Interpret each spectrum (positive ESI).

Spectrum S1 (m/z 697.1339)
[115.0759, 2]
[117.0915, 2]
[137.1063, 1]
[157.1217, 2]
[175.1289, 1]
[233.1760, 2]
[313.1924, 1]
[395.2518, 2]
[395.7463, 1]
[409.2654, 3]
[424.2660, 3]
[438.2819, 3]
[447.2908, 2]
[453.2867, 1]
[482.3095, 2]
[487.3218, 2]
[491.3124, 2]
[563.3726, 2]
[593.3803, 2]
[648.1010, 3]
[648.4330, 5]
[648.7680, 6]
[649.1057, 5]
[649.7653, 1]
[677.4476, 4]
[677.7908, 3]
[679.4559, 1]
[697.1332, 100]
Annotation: Small ions: 137.1063 C8H13N2+, 117.0915 C6H13O2+, 115.0759 C6H11O2+. Retention time: 10.5 min.

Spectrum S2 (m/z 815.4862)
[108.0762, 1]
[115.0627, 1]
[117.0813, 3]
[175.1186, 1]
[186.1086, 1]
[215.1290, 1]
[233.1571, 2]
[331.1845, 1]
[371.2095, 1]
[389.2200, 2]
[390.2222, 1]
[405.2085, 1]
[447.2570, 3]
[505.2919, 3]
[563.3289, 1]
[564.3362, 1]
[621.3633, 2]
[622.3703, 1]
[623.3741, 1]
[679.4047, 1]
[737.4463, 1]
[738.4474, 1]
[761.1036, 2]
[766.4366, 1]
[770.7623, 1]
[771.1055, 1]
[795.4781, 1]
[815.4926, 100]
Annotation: Losses from the precursor: HF to 795.4781. Retention time: 9.6 min.

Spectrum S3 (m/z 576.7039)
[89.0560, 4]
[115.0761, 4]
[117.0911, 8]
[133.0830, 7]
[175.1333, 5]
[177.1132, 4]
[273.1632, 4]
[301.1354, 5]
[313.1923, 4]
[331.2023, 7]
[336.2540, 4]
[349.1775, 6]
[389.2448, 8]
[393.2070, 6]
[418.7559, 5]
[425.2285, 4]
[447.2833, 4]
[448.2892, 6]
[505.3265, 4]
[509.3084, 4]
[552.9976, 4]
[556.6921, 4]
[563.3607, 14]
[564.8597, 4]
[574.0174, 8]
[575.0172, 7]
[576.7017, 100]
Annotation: Small ions: 117.0911 C6H13O2+, 115.0761 C6H11O2+. Retention time: 8.6 min.

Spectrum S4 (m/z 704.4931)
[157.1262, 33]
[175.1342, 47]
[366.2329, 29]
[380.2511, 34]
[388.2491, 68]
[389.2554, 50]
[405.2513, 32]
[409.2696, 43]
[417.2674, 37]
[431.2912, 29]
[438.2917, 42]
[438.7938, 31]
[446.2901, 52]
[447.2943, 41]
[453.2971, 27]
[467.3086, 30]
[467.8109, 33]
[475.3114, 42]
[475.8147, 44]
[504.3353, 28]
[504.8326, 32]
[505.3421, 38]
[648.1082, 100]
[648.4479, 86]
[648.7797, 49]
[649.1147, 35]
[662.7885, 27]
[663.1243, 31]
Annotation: No confident match or formula. Retention time: 10.6 min.

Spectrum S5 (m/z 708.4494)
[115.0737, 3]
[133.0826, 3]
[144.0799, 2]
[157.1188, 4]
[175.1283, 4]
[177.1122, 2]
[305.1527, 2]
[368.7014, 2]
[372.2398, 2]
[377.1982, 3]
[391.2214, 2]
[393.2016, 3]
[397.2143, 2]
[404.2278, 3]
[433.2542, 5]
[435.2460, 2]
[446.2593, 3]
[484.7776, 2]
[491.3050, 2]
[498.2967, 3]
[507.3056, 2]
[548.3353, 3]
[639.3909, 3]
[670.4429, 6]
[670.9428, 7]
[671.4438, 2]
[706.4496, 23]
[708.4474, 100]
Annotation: Small ions: 144.0799 C10H10N+. Retention time: 9.0 min.

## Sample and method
Source: Mus musculus
MS platform: maXis
This injection: material: feces; time: day after treatment: d8; treatment: 6SL in drinking water; treatment stage: Post-treatment; method: C18 reverse phase, positive ESI LC-MS/MS
Keywords: Metabolomics
